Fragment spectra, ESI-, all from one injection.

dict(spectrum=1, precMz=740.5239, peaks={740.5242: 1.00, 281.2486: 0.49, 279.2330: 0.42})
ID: C41H75NO8P-; most likely C41H76NO8P as [M-H]-. No structure assigned. Estimated probability 0.99.
Peak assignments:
  279.2330 C18H31O2-
  281.2486 C18H33O2-
  740.5242 C41H75NO8P- (precursor)

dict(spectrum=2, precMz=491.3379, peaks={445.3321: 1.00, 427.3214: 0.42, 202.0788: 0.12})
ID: Best ion formula, uncertain: C29H47O6-. Estimated probability 0.56.
Peak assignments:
  427.3214 C28H43O3- (CH2O2 + H2O lost)
  445.3321 C28H45O4- (CH2O2 lost)

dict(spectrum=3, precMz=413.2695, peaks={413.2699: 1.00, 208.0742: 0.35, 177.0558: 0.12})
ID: Best ion formula, uncertain: C26H37O4-. Likely class: Prenol lipids. Estimated probability 0.81.
Peak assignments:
  177.0558 C10H9O3-
  208.0742 C11H12O4-•
  413.2699 C26H37O4- (precursor)

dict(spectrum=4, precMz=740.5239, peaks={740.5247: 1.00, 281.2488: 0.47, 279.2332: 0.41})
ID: C41H75NO8P-; most likely C41H76NO8P as [M-H]-. No structure assigned. Estimated probability 0.99.
Peak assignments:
  279.2332 C18H31O2-
  281.2488 C18H33O2-
  740.5247 C41H75NO8P- (precursor)

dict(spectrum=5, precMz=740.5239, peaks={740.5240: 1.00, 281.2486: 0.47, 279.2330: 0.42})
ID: C41H75NO8P-; most likely C41H76NO8P as [M-H]-. No structure assigned. Estimated probability 0.99.
Peak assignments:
  279.2330 C18H31O2-
  281.2486 C18H33O2-
  740.5240 C41H75NO8P- (precursor)

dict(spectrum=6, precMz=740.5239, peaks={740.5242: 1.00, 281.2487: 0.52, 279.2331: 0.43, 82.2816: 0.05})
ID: C41H75NO8P-; most likely C41H76NO8P as [M-H]-. No structure assigned. Likely class: Glycerophospholipids. Estimated probability 0.99.
Peak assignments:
  279.2331 C18H31O2-
  281.2487 C18H33O2-
  740.5242 C41H75NO8P- (precursor)

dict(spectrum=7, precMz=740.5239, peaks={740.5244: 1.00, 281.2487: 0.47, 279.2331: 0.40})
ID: C41H75NO8P-; most likely C41H76NO8P as [M-H]-. No structure assigned. Likely class: Glycerophospholipids. Estimated probability 0.99.
Peak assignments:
  279.2331 C18H31O2-
  281.2487 C18H33O2-
  740.5244 C41H75NO8P- (precursor)

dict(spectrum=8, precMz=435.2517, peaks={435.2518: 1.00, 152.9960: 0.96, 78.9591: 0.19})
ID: C21H40O7P-; most likely C21H41O7P as [M-H]-. No structure assigned. Likely class: Glycerophospholipids. Estimated probability 1.00.
Peak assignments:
  78.9591 O3P-
  152.9960 C3H6O5P-
  435.2518 C21H40O7P- (precursor)

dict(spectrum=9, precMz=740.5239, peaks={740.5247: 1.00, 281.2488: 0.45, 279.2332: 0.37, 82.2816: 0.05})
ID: C41H75NO8P-; most likely C41H76NO8P as [M-H]-. No structure assigned. Estimated probability 0.99.
Peak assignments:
  279.2332 C18H31O2-
  281.2488 C18H33O2-
  740.5247 C41H75NO8P- (precursor)

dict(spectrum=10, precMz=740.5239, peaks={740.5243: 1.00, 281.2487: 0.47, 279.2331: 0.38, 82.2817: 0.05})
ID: C41H75NO8P-; most likely C41H76NO8P as [M-H]-. No structure assigned. Estimated probability 0.99.
Peak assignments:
  279.2331 C18H31O2-
  281.2487 C18H33O2-
  740.5243 C41H75NO8P- (precursor)

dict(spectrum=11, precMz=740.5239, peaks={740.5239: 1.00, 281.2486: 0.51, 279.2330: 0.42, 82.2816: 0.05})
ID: C41H75NO8P-; most likely C41H76NO8P as [M-H]-. No structure assigned. Estimated probability 0.99.
Peak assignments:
  279.2330 C18H31O2-
  281.2486 C18H33O2-
  740.5239 C41H75NO8P- (precursor)

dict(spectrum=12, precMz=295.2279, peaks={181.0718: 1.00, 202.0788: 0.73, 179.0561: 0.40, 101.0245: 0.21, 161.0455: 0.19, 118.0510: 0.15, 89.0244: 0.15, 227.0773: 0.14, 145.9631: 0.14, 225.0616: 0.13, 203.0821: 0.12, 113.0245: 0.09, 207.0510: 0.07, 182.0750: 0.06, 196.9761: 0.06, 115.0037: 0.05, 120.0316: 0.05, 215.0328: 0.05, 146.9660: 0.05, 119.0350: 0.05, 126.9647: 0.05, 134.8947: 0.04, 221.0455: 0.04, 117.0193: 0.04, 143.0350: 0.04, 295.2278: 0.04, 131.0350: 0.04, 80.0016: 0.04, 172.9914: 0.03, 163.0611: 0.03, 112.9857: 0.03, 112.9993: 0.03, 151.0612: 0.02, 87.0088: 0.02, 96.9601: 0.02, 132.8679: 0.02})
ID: Fragments with one fitting formula: 113.0245 C5H5O3-, 101.0245 C4H5O3-, 89.0244 C3H5O3-.

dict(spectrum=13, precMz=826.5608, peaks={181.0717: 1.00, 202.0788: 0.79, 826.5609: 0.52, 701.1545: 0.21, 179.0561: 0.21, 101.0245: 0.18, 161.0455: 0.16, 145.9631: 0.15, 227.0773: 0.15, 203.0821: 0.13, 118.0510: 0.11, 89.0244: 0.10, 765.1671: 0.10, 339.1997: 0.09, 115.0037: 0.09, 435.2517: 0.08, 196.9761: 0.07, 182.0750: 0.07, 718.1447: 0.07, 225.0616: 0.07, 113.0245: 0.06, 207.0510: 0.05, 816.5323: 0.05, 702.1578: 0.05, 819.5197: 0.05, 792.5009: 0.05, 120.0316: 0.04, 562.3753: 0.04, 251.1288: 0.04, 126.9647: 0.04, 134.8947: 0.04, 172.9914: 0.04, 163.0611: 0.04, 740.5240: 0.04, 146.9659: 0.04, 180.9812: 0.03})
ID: A weak lead: PS 39:3, C45H82NO10P, [M-H]-. Estimated probability 0.50.
Peak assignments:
  89.0244 C3H5O3-
  101.0245 C4H5O3-
  113.0245 C5H5O3-
  115.0037 C4H3O4-
  118.0510 C4H8NO3-
  161.0455 C6H9O5-
  179.0561 C6H11O6-
  181.0717 C6H13O6-
  207.0510 C7H11O7-
  251.1288 C14H19O4-
  435.2517 C21H40O7P-
  562.3753 C32H52NO7-
  826.5609 C45H81NO10P- (precursor)

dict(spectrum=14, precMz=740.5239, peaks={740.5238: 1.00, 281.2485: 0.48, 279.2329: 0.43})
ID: C41H75NO8P-; most likely C41H76NO8P as [M-H]-. No structure assigned. Likely class: Glycerophospholipids. Estimated probability 0.99.
Peak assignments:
  279.2329 C18H31O2-
  281.2485 C18H33O2-
  740.5238 C41H75NO8P- (precursor)

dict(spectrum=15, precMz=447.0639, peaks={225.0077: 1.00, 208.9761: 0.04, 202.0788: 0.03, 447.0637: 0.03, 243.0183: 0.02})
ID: Tentative formulas, best first: C17H20ClN2O8S- (score 0.16, explains 100%).

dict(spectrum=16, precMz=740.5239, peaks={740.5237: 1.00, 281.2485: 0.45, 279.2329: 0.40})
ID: C41H75NO8P-; most likely C41H76NO8P as [M-H]-. No structure assigned. Estimated probability 0.99.
Peak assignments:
  279.2329 C18H31O2-
  281.2485 C18H33O2-
  740.5237 C41H75NO8P- (precursor)
